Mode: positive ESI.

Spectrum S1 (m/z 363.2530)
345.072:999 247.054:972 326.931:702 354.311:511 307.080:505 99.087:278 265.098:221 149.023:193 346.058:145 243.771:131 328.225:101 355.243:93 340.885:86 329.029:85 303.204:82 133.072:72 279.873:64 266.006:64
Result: Best ion formula, uncertain: C22H35O4+. This scan alone may not settle the call. Some main peaks are unassigned, so the spectrum may be mixed. Eluted at 4.7 min.

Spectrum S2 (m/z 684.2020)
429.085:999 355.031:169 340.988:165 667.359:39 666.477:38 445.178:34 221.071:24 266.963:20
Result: Likely siloxane background ion. This scan alone may not settle the call. (p = 0.93). Eluted at 4.8 min.

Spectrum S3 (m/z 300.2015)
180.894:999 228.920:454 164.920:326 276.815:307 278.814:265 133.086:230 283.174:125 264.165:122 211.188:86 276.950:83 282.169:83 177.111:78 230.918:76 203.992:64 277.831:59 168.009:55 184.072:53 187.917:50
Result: Best ion formula, uncertain: C12H30NO7+. This scan alone may not settle the call. Some main peaks are unassigned, so the spectrum may be mixed. Eluted at 5.1 min.

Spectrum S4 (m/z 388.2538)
133.086:999[C6H13O3+] 346.951:312 177.112:274[C8H17O4+] 156.974:265 371.227:141[C16H35O9+ loss of NH3] 233.043:135 138.964:120 289.106:120 370.991:118 346.985:117 370.004:111 217.912:86 329.910:70 311.899:66 328.942:64 215.033:64 271.068:62 252.957:62
Result: [M+NH4]+ of C16H34O9, probably Octaethylene glycol, OCCOCCOCCOCCOCCOCCOCCOCCO. (p = 0.83). Eluted at 5.2 min.
Structure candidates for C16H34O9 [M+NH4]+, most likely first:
0.83 Octaethylene glycol, OCCOCCOCCOCCOCCOCCOCCOCCO
0.17 not listed

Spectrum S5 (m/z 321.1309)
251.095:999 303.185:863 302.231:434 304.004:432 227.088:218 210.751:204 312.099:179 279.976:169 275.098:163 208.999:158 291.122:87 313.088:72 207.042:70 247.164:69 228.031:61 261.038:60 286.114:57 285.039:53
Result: Best ion formula, uncertain: C15H22NaO6+. This scan alone may not settle the call. Some main peaks are unassigned, so the spectrum may be mixed. Eluted at 5.2 min.

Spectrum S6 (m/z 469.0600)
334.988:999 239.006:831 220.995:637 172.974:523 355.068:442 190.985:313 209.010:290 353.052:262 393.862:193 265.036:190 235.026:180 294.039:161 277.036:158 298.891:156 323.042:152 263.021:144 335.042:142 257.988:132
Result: Likely metal adduct ion. (p = 0.51). Eluted at 5.3 min.

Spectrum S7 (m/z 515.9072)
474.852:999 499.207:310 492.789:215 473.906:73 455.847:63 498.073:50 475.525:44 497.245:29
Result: Likely inorganic or metal-containing ion. This scan alone may not settle the call. (p = 0.78). Eluted at 5.3 min.

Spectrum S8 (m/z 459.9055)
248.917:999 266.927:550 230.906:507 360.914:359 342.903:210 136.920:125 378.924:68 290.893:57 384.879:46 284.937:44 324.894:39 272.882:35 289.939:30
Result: Likely inorganic or metal-containing ion. (p = 0.80). Eluted at 5.3 min.

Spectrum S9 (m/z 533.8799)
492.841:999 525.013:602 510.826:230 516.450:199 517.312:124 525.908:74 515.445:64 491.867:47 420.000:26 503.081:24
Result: Likely inorganic or metal-containing ion. This scan alone may not settle the call. (p = 0.78). Eluted at 5.3 min.

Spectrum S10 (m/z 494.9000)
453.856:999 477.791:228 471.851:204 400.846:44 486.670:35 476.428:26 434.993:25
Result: Likely inorganic or metal-containing ion. This scan alone may not settle the call. (p = 0.78). Eluted at 5.4 min.

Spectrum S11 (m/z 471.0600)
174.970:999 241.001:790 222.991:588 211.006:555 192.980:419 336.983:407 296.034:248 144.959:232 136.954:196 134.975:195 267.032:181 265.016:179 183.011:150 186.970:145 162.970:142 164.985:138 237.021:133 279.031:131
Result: Candidate ion formulas, none certain: C19H19O12S+ 0.28. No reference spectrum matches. Eluted at 5.4 min.

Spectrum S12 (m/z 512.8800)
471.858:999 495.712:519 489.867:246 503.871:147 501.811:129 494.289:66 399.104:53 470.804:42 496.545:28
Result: Likely inorganic or metal-containing ion. (p = 0.65). Eluted at 5.5 min.

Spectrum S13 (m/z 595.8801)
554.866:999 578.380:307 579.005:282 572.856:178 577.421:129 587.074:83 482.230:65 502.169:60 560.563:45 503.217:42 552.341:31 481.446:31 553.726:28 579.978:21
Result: Likely inorganic or metal-containing ion. This scan alone may not settle the call. (p = 0.78). Eluted at 5.5 min.

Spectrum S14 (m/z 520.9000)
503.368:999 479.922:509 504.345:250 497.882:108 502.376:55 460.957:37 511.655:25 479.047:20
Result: Likely inorganic or metal-containing ion. This scan alone may not settle the call. (p = 0.78). Eluted at 5.5 min.

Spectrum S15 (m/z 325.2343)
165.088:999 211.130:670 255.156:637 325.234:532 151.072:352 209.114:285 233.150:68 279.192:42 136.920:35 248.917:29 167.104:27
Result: Candidate ion formulas, none certain: C17H34NaO4+ 0.21. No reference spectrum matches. Eluted at 5.5 min.

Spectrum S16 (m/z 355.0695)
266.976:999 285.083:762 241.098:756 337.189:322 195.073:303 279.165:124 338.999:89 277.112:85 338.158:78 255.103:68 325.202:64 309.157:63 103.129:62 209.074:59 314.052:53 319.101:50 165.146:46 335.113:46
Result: Likely siloxane background ion. This scan alone may not settle the call. (p = 0.93). Eluted at 5.6 min.

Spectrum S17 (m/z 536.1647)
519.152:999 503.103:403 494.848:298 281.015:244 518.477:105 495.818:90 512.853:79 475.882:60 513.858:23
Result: Likely siloxane background ion. This scan alone may not settle the call. (p = 0.93). Eluted at 5.6 min.

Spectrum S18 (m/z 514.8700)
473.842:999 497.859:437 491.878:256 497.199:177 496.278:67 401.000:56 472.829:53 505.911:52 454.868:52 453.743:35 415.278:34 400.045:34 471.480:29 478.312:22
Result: Likely inorganic or metal-containing ion. This scan alone may not settle the call. (p = 0.78). Eluted at 5.7 min.

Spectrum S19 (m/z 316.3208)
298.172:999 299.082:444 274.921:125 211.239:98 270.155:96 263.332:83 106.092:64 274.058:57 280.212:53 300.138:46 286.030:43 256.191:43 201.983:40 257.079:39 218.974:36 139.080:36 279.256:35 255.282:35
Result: Best ion formula, uncertain: C19H42NO2+. Some main peaks are unassigned, so the spectrum may be mixed. Eluted at 5.8 min.

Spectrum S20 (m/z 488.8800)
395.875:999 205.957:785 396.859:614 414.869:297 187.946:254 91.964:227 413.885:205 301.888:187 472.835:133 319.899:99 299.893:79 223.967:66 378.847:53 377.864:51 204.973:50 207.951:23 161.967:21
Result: Likely inorganic or metal-containing ion. (p = 0.80). Eluted at 5.8 min.

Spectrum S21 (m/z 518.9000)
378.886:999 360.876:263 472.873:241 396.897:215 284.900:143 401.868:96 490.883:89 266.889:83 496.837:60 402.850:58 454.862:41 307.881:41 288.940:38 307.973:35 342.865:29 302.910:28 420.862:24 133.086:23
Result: Likely inorganic or metal-containing ion. (p = 0.80). Eluted at 5.9 min.

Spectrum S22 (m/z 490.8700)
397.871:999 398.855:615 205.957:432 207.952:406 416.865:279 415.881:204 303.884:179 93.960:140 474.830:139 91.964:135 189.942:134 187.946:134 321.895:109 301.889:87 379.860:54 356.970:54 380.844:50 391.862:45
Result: Likely inorganic or metal-containing ion. (p = 0.80). Eluted at 5.9 min.

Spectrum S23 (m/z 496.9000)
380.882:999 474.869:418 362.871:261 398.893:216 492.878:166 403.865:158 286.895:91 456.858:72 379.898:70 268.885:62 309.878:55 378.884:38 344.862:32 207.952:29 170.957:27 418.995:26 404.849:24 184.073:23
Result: Likely inorganic or metal-containing ion. (p = 0.80). Eluted at 6.0 min.

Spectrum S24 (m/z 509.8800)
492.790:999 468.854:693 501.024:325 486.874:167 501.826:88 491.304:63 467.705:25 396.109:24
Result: Likely inorganic or metal-containing ion. This scan alone may not settle the call. (p = 0.78). Eluted at 6.1 min.

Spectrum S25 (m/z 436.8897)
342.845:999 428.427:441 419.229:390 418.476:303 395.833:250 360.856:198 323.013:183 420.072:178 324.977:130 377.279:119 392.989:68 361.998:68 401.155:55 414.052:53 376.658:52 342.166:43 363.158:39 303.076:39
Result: Likely inorganic or metal-containing ion. This scan alone may not settle the call. (p = 0.78). Eluted at 6.1 min.

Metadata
Source: Homo sapiens
Instrument: LTQ Orbitrap Velos
Preparation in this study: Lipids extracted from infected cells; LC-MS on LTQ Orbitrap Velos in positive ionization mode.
Time: 48 h post-infection
Method: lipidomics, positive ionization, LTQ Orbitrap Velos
Treatment: icSARS-CoV infection
Material: cells
Dose: MOI 5
Strain: 2B4
Study: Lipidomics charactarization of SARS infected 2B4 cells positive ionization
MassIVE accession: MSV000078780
